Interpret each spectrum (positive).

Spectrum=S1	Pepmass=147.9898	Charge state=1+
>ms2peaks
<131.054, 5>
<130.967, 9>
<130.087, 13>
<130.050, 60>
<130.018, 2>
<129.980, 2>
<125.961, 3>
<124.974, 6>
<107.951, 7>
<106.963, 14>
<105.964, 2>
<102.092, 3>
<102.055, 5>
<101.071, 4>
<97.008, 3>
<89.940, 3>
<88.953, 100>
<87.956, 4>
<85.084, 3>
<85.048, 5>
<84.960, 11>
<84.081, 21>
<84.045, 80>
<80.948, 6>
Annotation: Reads as inorganic or metal-containing ion. This scan alone may not settle the call. It comes off at 0.2 min.

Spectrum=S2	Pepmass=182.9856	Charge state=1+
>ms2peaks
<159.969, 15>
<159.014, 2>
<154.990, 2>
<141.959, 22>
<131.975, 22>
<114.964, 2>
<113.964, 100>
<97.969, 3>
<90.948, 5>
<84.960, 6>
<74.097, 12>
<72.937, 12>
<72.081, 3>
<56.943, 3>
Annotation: Reads as inorganic or metal-containing ion. It comes off at 0.3 min.

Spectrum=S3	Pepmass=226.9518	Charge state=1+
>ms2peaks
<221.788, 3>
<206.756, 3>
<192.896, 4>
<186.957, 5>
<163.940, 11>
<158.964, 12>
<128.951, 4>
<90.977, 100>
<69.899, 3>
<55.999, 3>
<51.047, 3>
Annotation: Reads as inorganic or metal-containing ion. It comes off at 0.1 min.

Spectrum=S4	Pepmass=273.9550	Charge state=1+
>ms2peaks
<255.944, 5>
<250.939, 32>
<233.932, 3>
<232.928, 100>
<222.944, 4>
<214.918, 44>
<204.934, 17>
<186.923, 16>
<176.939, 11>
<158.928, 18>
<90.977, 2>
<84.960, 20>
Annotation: Reads as inorganic or metal-containing ion. It comes off at 0.2 min.

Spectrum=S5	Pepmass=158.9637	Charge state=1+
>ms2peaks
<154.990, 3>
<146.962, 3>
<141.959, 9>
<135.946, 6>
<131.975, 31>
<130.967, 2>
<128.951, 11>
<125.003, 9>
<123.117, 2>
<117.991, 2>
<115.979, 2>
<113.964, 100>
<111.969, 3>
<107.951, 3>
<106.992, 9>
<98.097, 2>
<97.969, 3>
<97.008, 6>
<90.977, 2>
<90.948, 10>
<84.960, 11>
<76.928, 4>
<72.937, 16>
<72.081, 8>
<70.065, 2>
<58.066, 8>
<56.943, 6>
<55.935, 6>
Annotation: Reads as inorganic or metal-containing ion. It comes off at 0.2 min.

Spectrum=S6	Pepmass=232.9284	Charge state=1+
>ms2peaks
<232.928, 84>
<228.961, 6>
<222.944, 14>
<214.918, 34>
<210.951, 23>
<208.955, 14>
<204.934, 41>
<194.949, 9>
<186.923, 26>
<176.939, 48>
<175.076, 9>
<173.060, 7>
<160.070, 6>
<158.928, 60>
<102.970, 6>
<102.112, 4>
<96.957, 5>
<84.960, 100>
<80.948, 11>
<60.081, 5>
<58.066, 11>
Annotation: Reads as inorganic or metal-containing ion. It comes off at 0.2 min.

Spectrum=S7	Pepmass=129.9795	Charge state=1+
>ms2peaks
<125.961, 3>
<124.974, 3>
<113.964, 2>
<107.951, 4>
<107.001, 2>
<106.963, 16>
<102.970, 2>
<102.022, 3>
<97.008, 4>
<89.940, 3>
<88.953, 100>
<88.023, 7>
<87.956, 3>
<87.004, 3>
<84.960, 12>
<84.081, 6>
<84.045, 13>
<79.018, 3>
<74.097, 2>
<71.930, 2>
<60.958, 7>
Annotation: Reads as nickel adduct ion (NiC3H6NO+). It comes off at 0.2 min.

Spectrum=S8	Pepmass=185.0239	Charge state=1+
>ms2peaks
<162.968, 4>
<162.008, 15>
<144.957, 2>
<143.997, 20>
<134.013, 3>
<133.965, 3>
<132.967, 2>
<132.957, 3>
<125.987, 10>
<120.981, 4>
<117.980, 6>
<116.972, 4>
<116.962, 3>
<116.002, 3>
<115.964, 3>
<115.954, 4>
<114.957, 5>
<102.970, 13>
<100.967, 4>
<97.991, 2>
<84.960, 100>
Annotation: Reads as calcium adduct ion (CaC5H9N2O3+). It comes off at 0.2 min.

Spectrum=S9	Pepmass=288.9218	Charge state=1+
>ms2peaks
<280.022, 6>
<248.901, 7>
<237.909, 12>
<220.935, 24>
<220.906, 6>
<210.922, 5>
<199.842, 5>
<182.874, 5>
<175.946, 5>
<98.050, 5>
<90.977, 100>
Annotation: Reads as inorganic or metal-containing ion. It comes off at 0.1 min.

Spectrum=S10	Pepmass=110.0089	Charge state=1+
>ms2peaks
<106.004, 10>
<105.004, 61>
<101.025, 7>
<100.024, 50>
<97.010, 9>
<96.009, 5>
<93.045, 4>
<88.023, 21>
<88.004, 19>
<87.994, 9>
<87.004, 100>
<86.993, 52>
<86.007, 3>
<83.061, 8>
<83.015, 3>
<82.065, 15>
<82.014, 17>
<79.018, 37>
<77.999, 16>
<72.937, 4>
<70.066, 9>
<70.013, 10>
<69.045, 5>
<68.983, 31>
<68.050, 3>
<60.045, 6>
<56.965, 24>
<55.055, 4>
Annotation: Reads as magnesium adduct ion (MgC3H4NO2+). It comes off at 0.3 min.

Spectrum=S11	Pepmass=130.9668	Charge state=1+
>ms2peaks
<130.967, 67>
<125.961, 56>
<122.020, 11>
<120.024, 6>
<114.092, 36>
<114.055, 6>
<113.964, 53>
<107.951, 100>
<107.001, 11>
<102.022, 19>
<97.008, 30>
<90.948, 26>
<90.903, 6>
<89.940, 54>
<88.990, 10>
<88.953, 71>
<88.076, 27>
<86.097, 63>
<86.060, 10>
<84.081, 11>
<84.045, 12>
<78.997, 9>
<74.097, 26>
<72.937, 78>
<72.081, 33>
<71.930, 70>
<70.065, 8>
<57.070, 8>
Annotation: Reads as iron adduct ion (FeC2H5NO2+). It comes off at 0.1 min.

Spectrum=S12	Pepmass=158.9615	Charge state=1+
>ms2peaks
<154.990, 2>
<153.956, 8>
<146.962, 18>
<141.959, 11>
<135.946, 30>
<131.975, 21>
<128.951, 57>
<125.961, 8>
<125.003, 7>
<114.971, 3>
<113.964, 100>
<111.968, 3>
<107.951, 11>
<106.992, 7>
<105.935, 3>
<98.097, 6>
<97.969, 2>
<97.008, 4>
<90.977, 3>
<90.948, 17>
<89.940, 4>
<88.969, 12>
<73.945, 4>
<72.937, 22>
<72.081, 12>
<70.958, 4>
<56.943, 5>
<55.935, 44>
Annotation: Reads as inorganic or metal-containing ion. It comes off at 0.1 min.

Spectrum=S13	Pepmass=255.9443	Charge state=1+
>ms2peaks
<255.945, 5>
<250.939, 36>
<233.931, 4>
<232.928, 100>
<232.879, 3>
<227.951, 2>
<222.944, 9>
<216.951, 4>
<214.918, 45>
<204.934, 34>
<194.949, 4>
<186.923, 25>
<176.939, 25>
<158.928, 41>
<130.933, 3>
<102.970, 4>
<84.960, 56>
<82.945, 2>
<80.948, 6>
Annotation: Reads as inorganic or metal-containing ion. It comes off at 0.2 min.

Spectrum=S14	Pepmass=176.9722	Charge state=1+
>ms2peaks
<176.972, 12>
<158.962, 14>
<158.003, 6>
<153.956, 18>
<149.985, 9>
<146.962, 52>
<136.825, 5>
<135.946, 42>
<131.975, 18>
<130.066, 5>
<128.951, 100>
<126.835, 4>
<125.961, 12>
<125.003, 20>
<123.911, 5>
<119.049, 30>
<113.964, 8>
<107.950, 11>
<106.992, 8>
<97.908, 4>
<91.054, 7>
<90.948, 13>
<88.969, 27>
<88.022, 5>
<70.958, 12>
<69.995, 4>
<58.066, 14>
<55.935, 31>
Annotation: Reads as inorganic or metal-containing ion. It comes off at 0.1 min.

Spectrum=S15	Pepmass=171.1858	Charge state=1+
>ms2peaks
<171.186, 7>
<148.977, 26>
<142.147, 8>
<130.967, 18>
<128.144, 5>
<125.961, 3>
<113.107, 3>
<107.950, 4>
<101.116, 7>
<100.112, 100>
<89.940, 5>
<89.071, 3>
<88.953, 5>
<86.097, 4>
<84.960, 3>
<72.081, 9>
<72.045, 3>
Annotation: Likely formula C10H22N2 ([M+H]+, ion C10H23N2+). It comes off at 0.1 min.
Peak formulas, by exact mass: 72.081 C4H10N+; 100.112 C6H14N+; 128.144 C8H18N+; 171.186 precursor
Candidates for C10H22N2 [M+H]+, with the chance of each: 0.17 N,N,N',N'-tetraethylethene-1,2-diamine, CCN(C=CN(CC)CC)CC; 0.83 not listed

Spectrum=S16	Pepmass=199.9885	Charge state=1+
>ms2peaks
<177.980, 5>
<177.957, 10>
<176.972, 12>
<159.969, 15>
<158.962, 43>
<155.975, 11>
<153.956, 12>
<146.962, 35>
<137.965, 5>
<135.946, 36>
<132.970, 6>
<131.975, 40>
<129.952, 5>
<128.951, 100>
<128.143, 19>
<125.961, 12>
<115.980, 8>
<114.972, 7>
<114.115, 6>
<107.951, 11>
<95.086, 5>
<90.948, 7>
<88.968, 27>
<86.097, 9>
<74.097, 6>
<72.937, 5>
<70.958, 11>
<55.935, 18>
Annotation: Reads as inorganic or metal-containing ion. It comes off at 0.1 min.

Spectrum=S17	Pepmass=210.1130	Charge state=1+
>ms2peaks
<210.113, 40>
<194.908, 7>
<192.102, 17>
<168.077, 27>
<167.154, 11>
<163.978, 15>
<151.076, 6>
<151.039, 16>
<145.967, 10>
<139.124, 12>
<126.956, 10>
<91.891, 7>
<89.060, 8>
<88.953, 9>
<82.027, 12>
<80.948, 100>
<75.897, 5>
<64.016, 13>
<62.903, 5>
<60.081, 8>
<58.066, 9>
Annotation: Ion formula probably C11H16NO3+. This scan alone may not settle the call. Much of the strong signal is not assigned to this ion. It comes off at 0.3 min.

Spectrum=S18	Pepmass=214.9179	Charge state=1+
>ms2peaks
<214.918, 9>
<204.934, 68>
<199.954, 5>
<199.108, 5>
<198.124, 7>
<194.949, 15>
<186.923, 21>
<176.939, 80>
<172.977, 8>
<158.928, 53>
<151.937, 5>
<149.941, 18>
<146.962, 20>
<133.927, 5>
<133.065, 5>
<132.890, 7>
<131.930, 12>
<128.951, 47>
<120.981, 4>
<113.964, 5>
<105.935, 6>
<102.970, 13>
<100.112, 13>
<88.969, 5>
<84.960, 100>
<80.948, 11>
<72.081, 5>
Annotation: Reads as inorganic or metal-containing ion. It comes off at 0.2 min.

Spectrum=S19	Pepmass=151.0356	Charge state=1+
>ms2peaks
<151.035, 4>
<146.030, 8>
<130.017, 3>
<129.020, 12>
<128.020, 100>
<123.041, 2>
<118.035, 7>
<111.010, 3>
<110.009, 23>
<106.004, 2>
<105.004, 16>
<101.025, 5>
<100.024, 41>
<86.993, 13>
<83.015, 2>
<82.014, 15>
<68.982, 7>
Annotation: Reads as magnesium adduct ion (MgC5H7N2O2+). It comes off at 0.3 min.

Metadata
Mass spectrometer: Q Exactive
Study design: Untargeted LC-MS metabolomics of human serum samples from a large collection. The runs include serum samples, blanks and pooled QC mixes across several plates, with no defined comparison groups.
Run type: blank
Title: U19 T1000 Serum Untargeted Metabolomics
